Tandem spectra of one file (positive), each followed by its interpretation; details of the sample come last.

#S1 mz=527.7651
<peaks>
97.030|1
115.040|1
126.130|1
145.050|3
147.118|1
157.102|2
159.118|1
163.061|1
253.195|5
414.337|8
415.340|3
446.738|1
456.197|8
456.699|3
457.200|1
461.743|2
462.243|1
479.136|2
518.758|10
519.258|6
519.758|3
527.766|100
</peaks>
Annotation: By mass alone: 159.118 C12H15+, 147.118 C11H15+. RT 3.4 min.

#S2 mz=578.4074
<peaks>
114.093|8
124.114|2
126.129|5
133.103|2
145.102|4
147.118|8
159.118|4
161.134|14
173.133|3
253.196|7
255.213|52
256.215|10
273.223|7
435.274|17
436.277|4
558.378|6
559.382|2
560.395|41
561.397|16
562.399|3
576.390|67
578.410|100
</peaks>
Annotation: Composition C33H56NO7+; not identified further. RT 3.4 min.

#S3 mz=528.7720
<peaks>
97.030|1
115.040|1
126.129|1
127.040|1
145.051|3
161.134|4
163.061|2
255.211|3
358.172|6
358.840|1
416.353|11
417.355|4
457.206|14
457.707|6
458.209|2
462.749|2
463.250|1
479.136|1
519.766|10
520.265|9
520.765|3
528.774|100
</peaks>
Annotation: By mass alone: 126.129 C8H16N+, 97.030 C5H5O2+. RT 3.4 min.

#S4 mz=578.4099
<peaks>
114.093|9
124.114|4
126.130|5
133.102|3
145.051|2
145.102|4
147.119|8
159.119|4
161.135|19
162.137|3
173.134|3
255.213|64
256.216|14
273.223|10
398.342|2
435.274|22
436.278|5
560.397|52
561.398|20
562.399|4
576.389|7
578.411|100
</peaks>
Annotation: Mass differences fit H2O to 560.397. By mass alone: 145.102 C11H13+. RT 3.5 min.

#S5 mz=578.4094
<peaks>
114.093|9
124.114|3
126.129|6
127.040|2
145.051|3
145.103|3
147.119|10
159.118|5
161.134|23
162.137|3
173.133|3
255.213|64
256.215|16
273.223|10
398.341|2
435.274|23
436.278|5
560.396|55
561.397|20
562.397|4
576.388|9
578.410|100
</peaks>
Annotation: Tentative composition C33H56NO7+. This scan alone may not settle the call. RT 3.5 min.

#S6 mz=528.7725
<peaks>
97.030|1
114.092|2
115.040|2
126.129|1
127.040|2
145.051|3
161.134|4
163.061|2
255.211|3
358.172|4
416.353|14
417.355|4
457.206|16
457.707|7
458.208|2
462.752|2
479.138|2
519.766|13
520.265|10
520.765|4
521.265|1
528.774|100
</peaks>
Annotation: By mass alone: 161.134 C12H17+, 114.092 C6H12NO+. RT 3.5 min.

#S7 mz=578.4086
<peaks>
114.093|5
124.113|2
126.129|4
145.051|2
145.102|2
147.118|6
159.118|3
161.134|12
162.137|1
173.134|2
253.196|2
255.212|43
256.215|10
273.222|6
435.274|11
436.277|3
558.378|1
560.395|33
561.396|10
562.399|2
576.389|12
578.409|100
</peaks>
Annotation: Likely CC1CCC2(NC1)OC1CC3C4CCC5CC(OC6OC(CO)C(O)C(O)C6O)CCC5(C)C4CCC3(C)C1C2C or a close isomer (C33H55NO7, [M+H]+). Class: Steroids and steroid derivatives. Estimated probability 0.70. RT 3.5 min.
Assigned peaks: 578.409 = precursor | 560.395 = C33H54NO6+ (H2O lost) | 435.274 = C25H39O6+ | 273.222 = C19H29O+ | 255.212 = C19H27+ | 253.196 = C19H25+ | 159.118 = C12H15+ | 147.118 = C11H15+ | 145.102 = C11H13+ | 124.113 = C8H14N+
Ranked candidates for C33H55NO7 [M+H]+: CC1CCC2(NC1)OC1CC3C4CCC5CC(OC6OC(CO)C(O)C(O)C6O)CCC5(C)C4CCC3(C)C1C2C 70% | none of these 30%

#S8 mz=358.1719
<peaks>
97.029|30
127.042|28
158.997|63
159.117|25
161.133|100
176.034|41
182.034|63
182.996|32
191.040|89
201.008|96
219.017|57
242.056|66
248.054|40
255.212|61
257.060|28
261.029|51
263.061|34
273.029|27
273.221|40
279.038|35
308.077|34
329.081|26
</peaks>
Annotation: By mass alone: 161.133 C12H17+, 159.117 C12H15+, 97.029 C5H5O2+. RT 3.5 min.

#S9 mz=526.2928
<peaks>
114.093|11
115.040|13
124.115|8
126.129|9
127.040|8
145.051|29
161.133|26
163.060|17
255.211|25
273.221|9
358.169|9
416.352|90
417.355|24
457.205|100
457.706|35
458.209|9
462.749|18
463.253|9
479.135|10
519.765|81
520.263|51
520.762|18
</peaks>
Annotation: By mass alone: 161.133 C12H17+, 126.129 C8H16N+. RT 3.5 min.

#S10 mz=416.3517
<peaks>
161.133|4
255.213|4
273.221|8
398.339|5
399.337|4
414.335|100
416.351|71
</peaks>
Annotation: Composition C27H46NO2+; not identified further. This scan alone may not settle the call. RT 3.8 min.

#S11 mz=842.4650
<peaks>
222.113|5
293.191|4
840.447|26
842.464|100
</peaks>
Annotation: Tentative composition C44H69NNaO13+. RT 3.8 min.

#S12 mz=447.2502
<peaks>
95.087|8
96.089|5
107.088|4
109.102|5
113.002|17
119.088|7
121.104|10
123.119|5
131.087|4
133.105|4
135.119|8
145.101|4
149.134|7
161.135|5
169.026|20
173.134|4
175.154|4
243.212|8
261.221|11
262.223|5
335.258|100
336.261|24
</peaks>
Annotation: Likely formula C22H39O7P ([M+H]+, ion C22H40O7P+). Class: Glycerophospholipids. This scan alone may not settle the call. Estimated probability 0.91. RT 5.7 min.
Assigned peaks: 335.258 = C21H35O3+ | 261.221 = C18H29O+ | 243.212 = C18H27+ | 173.134 = C13H17+ | 169.026 = C4H10O5P+ | 149.134 = C11H17+ | 145.101 = C11H13+ | 109.102 = C8H13+
Ranked candidates for C22H39O7P [M+H]+: CCC=CCC=CCC=CCCCCCCCC(=O)OCC(O)COP(=O)(O)OC (in silico) 10% | CCC=CCC=CCC=CCCCCCCCC(=O)OC(CO)COP(=O)(O)OC (in silico) 4% | none of these 86%

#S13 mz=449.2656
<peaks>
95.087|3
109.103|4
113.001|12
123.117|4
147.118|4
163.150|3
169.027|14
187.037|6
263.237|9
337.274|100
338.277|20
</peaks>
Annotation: [M+H]+ of C22H41O7P; a weak lead is CCCCCC=CCC=CCCCCCCCC(=O)OCC(O)COP(=O)(O)OC or something close to it. Class: Glycerophospholipids. Estimated probability 0.60. RT 6.1 min.
Assigned peaks: 337.274 = C21H37O3+ | 263.237 = C18H31O+ | 187.037 = C4H12O6P+ | 123.117 = C9H15+ | 113.001 = CH6O4P+
Ranked candidates for C22H41O7P [M+H]+: CCCCCC=CCC=CCCCCCCCC(=O)OCC(O)COP(=O)(O)OC 60% | CCCCCC=CCC=CCCCCCCCC(=O)OC(CO)COP(=O)(O)OC (in silico) 4% | none of these 36%

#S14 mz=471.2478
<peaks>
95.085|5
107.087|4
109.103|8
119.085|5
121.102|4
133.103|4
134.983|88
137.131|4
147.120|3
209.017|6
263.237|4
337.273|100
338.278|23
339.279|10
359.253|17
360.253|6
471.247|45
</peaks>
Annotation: [M+Na]+ of C22H41O7P; a weak lead is CCCCCC=CCC=CCCCCCCCC(=O)OCC(O)COP(=O)(O)OC or something close to it. Class: Glycerophospholipids. Estimated probability 0.56. RT 6.1 min.
Assigned peaks: 471.247 = precursor | 359.253 = C21H36NaO3+ | 209.017 = C4H11NaO6P+ | 121.102 = C9H13+ | 119.085 = C9H11+ | 95.085 = C7H11+
Ranked candidates for C22H41O7P [M+Na]+: CCCCCC=CCC=CCCCCCCCC(=O)OCC(O)COP(=O)(O)OC 56% | CCCCCC=CCC=CCCCCCCCC(=O)OC(CO)COP(=O)(O)OC (in silico) 6% | none of these 38%

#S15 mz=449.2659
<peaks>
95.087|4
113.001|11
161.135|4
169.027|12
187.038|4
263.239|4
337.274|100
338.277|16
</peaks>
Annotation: [M+H]+ of C22H41O7P; a weak lead is CCCCCC=CCC=CCCCCCCCC(=O)OCC(O)COP(=O)(O)OC or something close to it. Class: Glycerophospholipids. Estimated probability 0.60. RT 6.2 min.
Assigned peaks: 337.274 = C21H37O3+ | 169.027 = C4H10O5P+ | 113.001 = CH6O4P+
Ranked candidates for C22H41O7P [M+H]+: CCCCCC=CCC=CCCCCCCCC(=O)OCC(O)COP(=O)(O)OC 60% | CCCCCC=CCC=CCCCCCCCC(=O)OC(CO)COP(=O)(O)OC (in silico) 4% | none of these 36%

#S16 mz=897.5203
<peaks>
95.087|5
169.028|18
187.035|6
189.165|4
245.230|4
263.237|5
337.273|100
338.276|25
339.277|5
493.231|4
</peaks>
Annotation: Tentative composition C44H83O14P2+. Estimated probability 0.62. RT 6.2 min.
Assigned peaks: 337.273 = C21H37O3+ | 263.237 = C18H31O+ | 189.165 = C14H21+ | 187.035 = C4H12O6P+
Ranked candidates for C22H41O7P [2M+H]+: CCCCCC=CCC=CCCCCCCCC(=O)OCC(O)COP(=O)(O)OC 30% | none of these 70%

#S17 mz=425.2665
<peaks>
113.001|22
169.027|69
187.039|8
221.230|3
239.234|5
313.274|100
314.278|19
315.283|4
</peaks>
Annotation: [M+H]+ of C20H41O7P; a weak lead is CCCCCCCCCCCCCCCC(=O)OCC(O)COP(=O)(O)OC or something close to it. Class: Glycerophospholipids. Estimated probability 0.61. RT 6.6 min.
Assigned peaks: 313.274 = C19H37O3+ | 113.001 = CH6O4P+
Ranked candidates for C20H41O7P [M+H]+: CCCCCCCCCCCCCCCC(=O)OCC(O)COP(=O)(O)OC 61% | CCCCCCCCCCCCCCCC(=O)OC(CO)COP(=O)(O)OC (in silico) 5% | none of these 34%

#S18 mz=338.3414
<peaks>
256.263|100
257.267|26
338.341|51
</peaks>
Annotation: Likely N-cyclohexylhexadecanamide, CCCCCCCCCCCCCCCC(=O)NC1CCCCC1 or a close isomer (C22H43NO, [M+H]+). Class: Fatty Acyls. Estimated probability 0.75. RT 8.4 min.
Assigned peaks: 338.341 = precursor | 256.263 = C16H34NO+ (C6H10 lost)
Ranked candidates for C22H43NO [M+H]+: N-cyclohexylhexadecanamide, CCCCCCCCCCCCCCCC(=O)NC1CCCCC1 75% | none of these 25%

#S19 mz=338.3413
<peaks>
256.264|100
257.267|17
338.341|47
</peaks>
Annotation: Likely N-cyclohexylhexadecanamide, CCCCCCCCCCCCCCCC(=O)NC1CCCCC1 or a close isomer (C22H43NO, [M+H]+). Class: Fatty Acyls. Estimated probability 0.75. RT 8.4 min.
Assigned peaks: 338.341 = precursor | 256.264 = C16H34NO+ (C6H10 lost)
Ranked candidates for C22H43NO [M+H]+: N-cyclohexylhexadecanamide, CCCCCCCCCCCCCCCC(=O)NC1CCCCC1 75% | none of these 25%

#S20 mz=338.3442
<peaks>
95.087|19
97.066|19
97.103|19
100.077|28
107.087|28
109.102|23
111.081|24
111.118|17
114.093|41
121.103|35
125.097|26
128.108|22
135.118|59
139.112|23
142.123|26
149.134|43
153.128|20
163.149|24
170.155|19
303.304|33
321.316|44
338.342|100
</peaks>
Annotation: Likely the lipid FA 22:1 amide (C22H43NO, [M+H]+). Estimated probability 0.71. RT 8.6 min.
Assigned peaks: 338.342 = precursor | 321.316 = C22H41O+ (NH3 lost) | 303.304 = C22H39+ (H2O + NH3 lost) | 163.149 = C12H19+ | 153.128 = C10H17O+ | 142.123 = C8H16NO+ | 139.112 = C9H15O+ | 135.118 = C10H15+ | 125.097 = C8H13O+ | 114.093 = C6H12NO+ | 111.081 = C7H11O+ | 109.102 = C8H13+ | 97.066 = C6H9O+ | 95.087 = C7H11+

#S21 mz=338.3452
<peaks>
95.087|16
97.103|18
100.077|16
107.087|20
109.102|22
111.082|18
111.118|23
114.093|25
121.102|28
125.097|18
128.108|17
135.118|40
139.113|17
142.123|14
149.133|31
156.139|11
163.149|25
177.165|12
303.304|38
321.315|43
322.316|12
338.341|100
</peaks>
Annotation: By mass alone: 156.139 C9H18NO+, 135.118 C10H15+, 128.108 C7H14NO+, 125.097 C8H13O+, 121.102 C9H13+, 111.118 C8H15+, 109.102 C8H13+. RT 8.6 min.

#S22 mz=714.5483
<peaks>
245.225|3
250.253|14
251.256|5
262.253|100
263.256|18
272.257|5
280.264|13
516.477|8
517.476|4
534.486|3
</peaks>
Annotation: A weak lead: HexCer 34:2;O3, C40H75NO9, [M+H]+. Estimated probability 0.53. RT 8.7 min.
Assigned peaks: 517.476 = C38H61+ | 516.477 = C34H62NO2+ | 280.264 = C18H34NO+ | 272.257 = C16H34NO2+ | 262.253 = C18H32N+ | 250.253 = C17H32N+

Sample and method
Organism or sample type: Solanum lycopersicum
Acquired on: maXis
Study design: Untargeted LC-MS/MS metabolomics of dissected aerial tissues (leaf, stem, flower, fruit, petiole) of tomato, pepper and Bluewitch nightshade plants, to map metabolite distribution across plant parts for 3D imaging. Tissue types are compared within each species.
Material: petiole
Method: maXis QTOF, C18, positive mode
Study: 3D Nightshade MaXis
Repository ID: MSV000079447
